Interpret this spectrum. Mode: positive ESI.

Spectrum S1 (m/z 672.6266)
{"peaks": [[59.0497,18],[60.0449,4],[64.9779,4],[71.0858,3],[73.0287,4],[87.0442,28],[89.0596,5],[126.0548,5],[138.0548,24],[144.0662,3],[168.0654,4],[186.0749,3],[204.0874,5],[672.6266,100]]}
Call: A weak lead: Cer 42:1;O2, C42H83NO3, [M+Na]+. This ion alone may not settle the call. (p = 0.54). Eluted at 319 s.
Peak formulas, by exact mass: 672.6266 C42H83NNaO3+ precursor | 144.0662 C6H10NO3+ | 126.0548 C6H8NO2+ | 87.0442 C4H7O2+ | 73.0287 C3H5O2+ | 71.0858 C5H11+ | 60.0449 C2H6NO+ | 59.0497 C3H7O+

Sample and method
Mass spectrometer: Q Exactive
Sample: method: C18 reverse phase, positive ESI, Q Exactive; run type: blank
Tags: SEED, untargeted metabolomics, fecal
MassIVE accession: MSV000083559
